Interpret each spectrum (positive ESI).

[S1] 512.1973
strong (>30%): 138.0550 [C7H8NO2+] 204.0867 [C8H14NO5+] 168.0656 [C8H10NO3+]
medium (5-30%): 186.0761 [C8H12NO4+] 126.0550 [C6H8NO2+] 75.0443 [C3H7O2+] 139.0580 144.0654 [C6H10NO3+] 205.0899 85.0285 [C4H5O2+]
Which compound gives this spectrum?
Tentatively globo-H, CC(=O)NC1C(O)OC(CO)C(O)C1OC1OC(CO)C(O)C(O)C1OC1OC(C)C(O)C(O)C1O or a related isomer (C20H35NO15, [M+H-H2O]+). Estimated probability 0.52. RT = 20 s.
Candidates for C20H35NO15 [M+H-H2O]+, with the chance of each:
  globo-H, CC(=O)NC1C(O)OC(CO)C(O)C1OC1OC(CO)C(O)C(O)C1OC1OC(C)C(O)C(O)C1O, p=31%
  Glycan Le-X Trisaccharide, CC(=O)NC1C(O)OC(CO)C(OC2OC(CO)C(O)C(O)C2O)C1OC1OC(C)C(O)C(O)C1O, p=8%
  Glycan Le-A Trisaccharide, CC(=O)NC1C(O)OC(CO)C(OC2OC(C)C(O)C(O)C2O)C1OC1OC(CO)C(O)C(O)C1O, p=6%
  none of these, p=55%

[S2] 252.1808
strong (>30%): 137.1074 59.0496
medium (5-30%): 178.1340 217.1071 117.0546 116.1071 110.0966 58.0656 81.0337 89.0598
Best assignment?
Composition C11H26NO5+; not identified further. A better scan would help confirm this. Some main peaks are unassigned, so the spectrum may be mixed. RT = 79 s

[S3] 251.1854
strong (>30%): 59.0497 [C3H7O+]
medium (5-30%): 233.0926 234.0764 215.0815 132.0801 81.0337 [C5H5O+] 103.0390 [C4H7O3+] 73.0410
Best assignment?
Best ion formula, uncertain: C12H27O5+. Estimated probability 0.74. RT = 105 s.
Candidates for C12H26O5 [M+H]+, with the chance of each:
  Tetrapropylene glycol, CC(O)COC(C)COC(C)COC(C)CO, p=34%
  none of these, p=66%

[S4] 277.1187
strong (>30%): 277.1184 [precursor] 231.1130 [C13H15N2O2+ loss of CH2O2]
medium (5-30%): 149.0235 [C8H5O3+] 85.0285 [C4H5O2+] 185.1073 [C12H13N2+ loss of C2H4O4] 232.1166 91.8917 186.1115 161.1325 [C12H17+] 164.2066
What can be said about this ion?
Ion C14H17N2O4+, likely [M+H]+ of C14H16N2O4; structure open. Estimated probability 0.81. RT = 45 s

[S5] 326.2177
strong (>30%): 117.0547 [C5H9O3+] 59.0497 [C3H7O+]
medium (5-30%): 117.0910 [C6H13O2+] 118.0579 131.0703 [C6H11O3+] 309.1911 [C14H29O7+ loss of NH3]
weak (<5%): 175.0967 [C8H15O4+] 77.0600 85.0286 135.0651
What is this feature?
Ion C14H32NO7+, likely [M+NH4]+ of C14H28O7; structure open. Estimated probability 0.89. RT = 157 s

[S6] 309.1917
strong (>30%): 59.0497 [C3H7O+] 131.0704 [C6H11O3+] 117.0547 [C5H9O3+]
medium (5-30%): 265.1648 [C12H25O6+ loss of C2H4O] 117.0910 [C6H13O2+] 91.8921 131.8780 103.0753 [C5H11O2+]
weak (<5%): 101.0597 [C5H9O2+] 174.1215
Best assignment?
Best ion formula, uncertain: C14H29O7+. A better scan would help confirm this. Estimated probability 0.61. RT = 155 s.
Candidates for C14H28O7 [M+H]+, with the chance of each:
  CC(CO)OCC(C)OCC(C)OCC(C)OCC(=O)O, p=12%
  CC(O)COC(C)COC(C)COC(C)COC(=O)CO (in silico), p=4%
  none of these, p=84%

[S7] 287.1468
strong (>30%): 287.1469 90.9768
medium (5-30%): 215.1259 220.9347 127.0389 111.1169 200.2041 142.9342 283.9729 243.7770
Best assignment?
Composition C12H24NaO6+; not identified further. A better scan would help confirm this. RT = 135 s

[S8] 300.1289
strong (>30%): 103.0390 [C4H7O3+] 85.0286 [C4H5O2+] 166.0723 167.0757
medium (5-30%): 97.0284 [C5H5O2+] 127.0390 [C6H7O3+] 57.0340 [C3H5O+] 229.0708 [C10H13O6+ loss of H9NO3] 73.0287 [C3H5O2+] 91.0391 [C3H7O3+]
Which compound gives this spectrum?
Ion C10H22NO9+, likely [M+NH4]+ of C10H18O9; structure open. Estimated probability 0.86. RT = 22 s.
Candidates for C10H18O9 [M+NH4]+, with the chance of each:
  O=CC(O)C(CO)OC1OC(CO)C(O)C(O)C1O (in silico), p=8%
  OCC1OC(OC2C(O)COC2O)C(O)C(O)C1O, p=7%
  none of these, p=85%

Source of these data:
Organism or sample type: Homo sapiens
Acquired on: Q Exactive
Material: human milk
